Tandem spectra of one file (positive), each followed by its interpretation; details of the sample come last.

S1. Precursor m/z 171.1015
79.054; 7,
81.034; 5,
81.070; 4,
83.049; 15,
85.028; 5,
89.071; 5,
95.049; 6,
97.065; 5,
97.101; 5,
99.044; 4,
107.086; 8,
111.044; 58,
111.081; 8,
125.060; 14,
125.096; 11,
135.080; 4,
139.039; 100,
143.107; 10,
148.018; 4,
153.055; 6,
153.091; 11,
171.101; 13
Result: C9H15O3+; most likely C9H14O3 as [M+H]+. No structure assigned. tR 0.5 min.
Assigned peaks: 171.101 = C9H15O3+ precursor; 153.091 = C9H13O2+ (loss of H2O); 143.107 = C8H15O2+ (loss of CO); 125.096 = C8H13O+ (loss of CH2O2); 125.060 = C7H9O2+ (loss of C2H6O); 111.081 = C7H11O+ (loss of C2H4O2); 111.044 = C6H7O2+ (loss of C3H8O); 107.086 = C8H11+ (loss of CH2O2 + H2O); 99.044 = C5H7O2+ (loss of C4H8O); 97.101 = C7H13+ (loss of C2H2O3); 97.065 = C6H9O+ (loss of C3H6O2); 95.049 = C6H7O+ (loss of C3H8O2); 85.028 = C4H5O2+ (loss of C5H10O); 83.049 = C5H7O+ (loss of C4H8O2); 81.070 = C6H9+ (loss of C3H6O3); 81.034 = C5H5O+ (loss of C4H10O2); 79.054 = C6H7+ (loss of C3H8O3)

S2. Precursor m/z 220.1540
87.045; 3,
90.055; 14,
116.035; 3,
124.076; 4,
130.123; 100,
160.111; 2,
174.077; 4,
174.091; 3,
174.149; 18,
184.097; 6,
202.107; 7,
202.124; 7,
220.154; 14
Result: C10H22NO4+; most likely C10H21NO4 as [M+H]+. No structure assigned. Likely class: Carboxylic acids and derivatives. tR 0.6 min.
Assigned peaks: 220.154 = C10H22NO4+ precursor; 174.149 = C9H20NO2+ (loss of CH2O2); 130.123 = C7H16NO+ (loss of C3H6O3); 124.076 = C7H10NO+ (loss of C3H12O3); 90.055 = C3H8NO2+
Ranked candidates for C10H21NO4 [M+H]+: CC(C)CC(C(=O)O)N(CCO)CCO (in silico) 13%; CCC(C)C(C(=O)O)N(CCO)CCO (in silico) 4%; something else 83%

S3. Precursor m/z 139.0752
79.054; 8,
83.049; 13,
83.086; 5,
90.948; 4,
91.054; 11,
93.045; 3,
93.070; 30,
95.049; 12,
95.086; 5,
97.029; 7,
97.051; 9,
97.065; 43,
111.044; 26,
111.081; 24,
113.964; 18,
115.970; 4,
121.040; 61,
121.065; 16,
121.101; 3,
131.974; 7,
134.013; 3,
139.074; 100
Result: The ion is C8H11O2+. tR 0.6 min.
Assigned peaks: 139.074 = C8H11O2+ precursor; 121.065 = C8H9O+ (loss of H2O); 111.081 = C7H11O+ (loss of CO); 111.044 = C6H7O2+ (loss of C2H4); 97.065 = C6H9O+ (loss of C2H2O); 97.029 = C5H5O2+ (loss of C3H6); 95.086 = C7H11+ (loss of CO2); 95.049 = C6H7O+ (loss of C2H4O); 93.070 = C7H9+ (loss of CH2O2); 91.054 = C7H7+ (loss of CH4O2); 83.086 = C6H11+ (loss of C2O2); 83.049 = C5H7O+ (loss of C3H4O); 79.054 = C6H7+ (loss of C2H4O2)

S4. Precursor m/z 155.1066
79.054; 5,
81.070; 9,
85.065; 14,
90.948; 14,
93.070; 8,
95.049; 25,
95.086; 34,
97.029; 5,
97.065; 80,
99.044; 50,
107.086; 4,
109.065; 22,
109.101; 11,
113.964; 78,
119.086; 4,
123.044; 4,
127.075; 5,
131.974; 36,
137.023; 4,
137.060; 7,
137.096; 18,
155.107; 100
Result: C9H15O2+; most likely C9H14O2 as [M+H]+. No structure assigned. tR 0.6 min.
Assigned peaks: 155.107 = C9H15O2+ precursor; 137.096 = C9H13O+ (loss of H2O); 127.075 = C7H11O2+ (loss of C2H4); 119.086 = C9H11+ (loss of 2 H2O); 109.101 = C8H13+ (loss of CH2O2); 109.065 = C7H9O+ (loss of C2H6O); 107.086 = C8H11+ (loss of CH4O2); 99.044 = C5H7O2+ (loss of C4H8); 97.065 = C6H9O+ (loss of C3H6O); 97.029 = C5H5O2+ (loss of C4H10); 95.086 = C7H11+ (loss of C2H4O2); 95.049 = C6H7O+ (loss of C3H8O); 93.070 = C7H9+ (loss of C2H6O2); 85.065 = C5H9O+ (loss of C4H6O); 81.070 = C6H9+ (loss of C3H6O2); 79.054 = C6H7+ (loss of C3H8O2)

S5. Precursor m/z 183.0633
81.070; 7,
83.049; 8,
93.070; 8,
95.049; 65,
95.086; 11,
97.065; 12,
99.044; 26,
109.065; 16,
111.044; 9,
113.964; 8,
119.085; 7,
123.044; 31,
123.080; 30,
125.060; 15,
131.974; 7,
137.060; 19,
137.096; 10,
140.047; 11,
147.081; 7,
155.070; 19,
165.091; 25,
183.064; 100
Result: By mass alone: 155.070 C8H11O3+, 123.080 C8H11O+, 123.044 C7H7O2+, 111.044 C6H7O2+, 109.065 C7H9O+, 99.044 C5H7O2+, 97.065 C6H9O+, 95.086 C7H11+, 83.049 C5H7O+, 81.070 C6H9+. tR 0.6 min.

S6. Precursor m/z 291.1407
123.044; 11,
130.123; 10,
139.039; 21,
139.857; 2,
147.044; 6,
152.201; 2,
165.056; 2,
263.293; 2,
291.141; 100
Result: C11H24NaO7+; most likely C11H24O7 as [M+Na]+. No structure assigned. Another ion of the same compound would help confirm this. tR 0.7 min.
Assigned peaks: 291.141 = C11H24NaO7+ precursor; 139.039 = C7H7O3+; 123.044 = C7H7O2+

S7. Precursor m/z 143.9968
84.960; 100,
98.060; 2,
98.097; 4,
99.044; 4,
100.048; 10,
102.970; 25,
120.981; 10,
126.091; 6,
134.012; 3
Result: Reads as inorganic or metal-containing ion. tR 0.7 min.

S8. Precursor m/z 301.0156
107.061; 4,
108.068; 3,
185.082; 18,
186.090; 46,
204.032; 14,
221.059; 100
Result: Losses from the precursor: SO3 to 221.059. Formula candidates: C10H10ClN4O3S+ (92% of fragment height). tR 0.7 min.

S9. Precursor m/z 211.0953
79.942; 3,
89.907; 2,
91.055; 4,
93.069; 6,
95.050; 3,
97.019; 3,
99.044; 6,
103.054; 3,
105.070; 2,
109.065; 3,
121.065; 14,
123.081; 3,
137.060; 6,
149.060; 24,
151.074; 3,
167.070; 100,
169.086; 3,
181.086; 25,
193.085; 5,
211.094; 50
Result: Best ion formula, uncertain: C11H15O4+. This scan alone may not settle the call. tR 0.7 min.
Assigned peaks: 211.094 = C11H15O4+ precursor; 193.085 = C11H13O3+ (loss of H2O); 181.086 = C10H13O3+ (loss of CH2O); 167.070 = C9H11O3+ (loss of C2H4O); 149.060 = C9H9O2+ (loss of C2H6O2); 137.060 = C8H9O2+ (loss of C3H6O2); 121.065 = C8H9O+ (loss of C3H6O3); 99.044 = C5H7O2+; 93.069 = C7H9+; 91.055 = C7H7+

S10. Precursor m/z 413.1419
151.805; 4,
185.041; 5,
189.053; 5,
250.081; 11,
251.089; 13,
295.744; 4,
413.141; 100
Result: [M+Na]+ of C17H26O10; a weak lead is COc1cc(CC(O)CO)cc(OC)c1OC1OC(CO)C(O)C(O)C1O or something close to it. tR 0.7 min.
Assigned peaks: 413.141 = C17H26NaO10+ precursor; 251.089 = C11H16NaO5+; 250.081 = C11H15NaO5+•; 189.053 = C9H10NaO3+; 185.041 = C6H10NaO5+
Ranked candidates for C17H26O10 [M+Na]+: COc1cc(CC(O)CO)cc(OC)c1OC1OC(CO)C(O)C(O)C1O 61%; something else 39%

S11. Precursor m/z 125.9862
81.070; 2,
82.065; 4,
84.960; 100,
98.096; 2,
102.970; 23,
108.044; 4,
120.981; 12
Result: Reads as calcium adduct ion (CaC3H4NO2+). tR 0.7 min.

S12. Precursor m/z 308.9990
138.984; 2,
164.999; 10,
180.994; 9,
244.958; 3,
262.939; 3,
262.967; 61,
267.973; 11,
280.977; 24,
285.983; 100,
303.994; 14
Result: Reads as inorganic or metal-containing ion. tR 0.8 min.

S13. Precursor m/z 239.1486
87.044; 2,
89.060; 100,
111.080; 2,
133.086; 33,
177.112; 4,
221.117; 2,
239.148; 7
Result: [M+H]+ of C10H22O6, probably pentaethylene glycol, OCCOCCOCCOCCOCCO. tR 0.8 min.
Assigned peaks: 239.148 = C10H23O6+ precursor; 177.112 = C8H17O4+ from *CCOCCOCCOCCO; 133.086 = C6H13O3+ from *CCOCCOCCO; 89.060 = C4H9O2+ from *CCOCCO
Ranked candidates for C10H22O6 [M+H]+: pentaethylene glycol, OCCOCCOCCOCCOCCO 89%; something else 11%

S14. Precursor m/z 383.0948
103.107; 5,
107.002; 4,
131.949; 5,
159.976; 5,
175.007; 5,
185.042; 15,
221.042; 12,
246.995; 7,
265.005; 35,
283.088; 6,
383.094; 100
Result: Best ion formula, uncertain: C15H20NaO10+. This scan alone may not settle the call. tR 0.8 min.

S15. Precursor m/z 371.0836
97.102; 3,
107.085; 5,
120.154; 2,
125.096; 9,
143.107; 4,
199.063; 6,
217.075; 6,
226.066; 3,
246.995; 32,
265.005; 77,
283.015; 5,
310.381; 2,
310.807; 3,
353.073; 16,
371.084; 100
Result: Losses from the precursor: H2O to 353.073. Formula candidates: C19H13F2N2O4+ (83% of fragment height). Top candidate: [M+H]+ of C19H12F2N2O4. Under C19H13F2N2O4+: assigned ions: 353.073 C19H11F2N2O3+, 217.075 C15H9N2+. tR 0.8 min.

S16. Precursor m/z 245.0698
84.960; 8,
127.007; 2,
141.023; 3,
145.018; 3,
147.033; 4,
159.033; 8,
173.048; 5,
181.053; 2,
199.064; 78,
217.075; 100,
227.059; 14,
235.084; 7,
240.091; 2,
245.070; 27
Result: Reads as metal adduct ion. tR 0.9 min.

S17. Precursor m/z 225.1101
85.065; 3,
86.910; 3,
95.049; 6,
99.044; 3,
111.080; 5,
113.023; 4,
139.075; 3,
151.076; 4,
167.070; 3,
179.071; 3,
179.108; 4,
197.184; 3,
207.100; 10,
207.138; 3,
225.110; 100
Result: Best ion formula, uncertain: C10H18NaO4+. tR 0.9 min.
Assigned peaks: 225.110 = C10H18NaO4+ precursor; 207.100 = C10H16NaO3+ (loss of H2O); 151.076 = C9H11O2+ (loss of CH7NaO2); 139.075 = C8H11O2+ (loss of C2H7NaO2); 113.023 = C5H5O3+; 111.080 = C7H11O+; 99.044 = C5H7O2+; 95.049 = C6H7O+; 85.065 = C5H9O+

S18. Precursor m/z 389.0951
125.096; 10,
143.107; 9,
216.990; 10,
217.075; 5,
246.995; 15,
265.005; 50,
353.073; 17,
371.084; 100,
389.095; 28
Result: Losses from the precursor: H2O to 371.084, 2 H2O to 353.073. By mass alone: 143.107 C8H15O2+, 125.096 C8H13O+. Formula candidates: C14H21N4O5S2+ (100% of fragment height). tR 0.9 min.

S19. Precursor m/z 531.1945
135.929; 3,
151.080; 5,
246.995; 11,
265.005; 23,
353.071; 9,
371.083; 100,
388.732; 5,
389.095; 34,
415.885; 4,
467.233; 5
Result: Formula candidates: C30H31N2O5S+ (78% of fragment height). tR 0.9 min.

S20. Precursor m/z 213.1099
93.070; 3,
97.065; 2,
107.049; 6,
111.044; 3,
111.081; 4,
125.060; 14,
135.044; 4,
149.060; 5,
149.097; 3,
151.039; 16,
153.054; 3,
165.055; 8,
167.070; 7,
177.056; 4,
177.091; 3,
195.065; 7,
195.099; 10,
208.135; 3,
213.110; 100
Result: Best ion formula, uncertain: C9H18NaO4+. This scan alone may not settle the call. tR 0.9 min.

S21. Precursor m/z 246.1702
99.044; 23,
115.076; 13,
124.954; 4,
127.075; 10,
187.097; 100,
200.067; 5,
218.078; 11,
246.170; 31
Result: C12H24NO4+; most likely C12H24NO4 as [M]+. No structure assigned. Likely class: Organonitrogen compounds. tR 1.0 min.
Assigned peaks: 246.170 = C12H24NO4+ precursor; 187.097 = C9H15O4+ (loss of C3H9N); 127.075 = C7H11O2+; 115.076 = C6H11O2+; 99.044 = C5H7O2+

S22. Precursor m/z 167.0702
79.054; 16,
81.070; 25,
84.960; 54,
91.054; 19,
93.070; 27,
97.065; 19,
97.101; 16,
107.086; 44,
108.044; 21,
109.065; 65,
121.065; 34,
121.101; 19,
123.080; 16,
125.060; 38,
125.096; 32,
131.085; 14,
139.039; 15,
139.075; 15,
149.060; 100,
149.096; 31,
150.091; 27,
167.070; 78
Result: C9H11O3+; most likely C9H10O3 as [M+H]+. No structure assigned. tR 1.0 min.
Assigned peaks: 167.070 = C9H11O3+ precursor; 149.060 = C9H9O2+ (loss of H2O); 139.075 = C8H11O2+ (loss of CO); 139.039 = C7H7O3+ (loss of C2H4); 125.060 = C7H9O2+ (loss of C2H2O); 123.080 = C8H11O+ (loss of CO2); 121.065 = C8H9O+ (loss of CH2O2); 109.065 = C7H9O+ (loss of C2H2O2); 97.065 = C6H9O+ (loss of C3H2O2); 93.070 = C7H9+ (loss of C2H2O3); 91.054 = C7H7+ (loss of C2H4O3); 81.070 = C6H9+ (loss of C3H2O3); 79.054 = C6H7+ (loss of C3H4O3)

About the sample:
Species named by the depositors: Homo sapiens
Mass spectrometer: Q Exactive
Preparation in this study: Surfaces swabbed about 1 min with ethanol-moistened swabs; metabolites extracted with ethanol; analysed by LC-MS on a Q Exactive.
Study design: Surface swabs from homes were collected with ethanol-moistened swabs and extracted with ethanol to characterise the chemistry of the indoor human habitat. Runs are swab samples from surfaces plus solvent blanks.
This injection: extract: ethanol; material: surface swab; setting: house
Data set: Homechem LCMS data
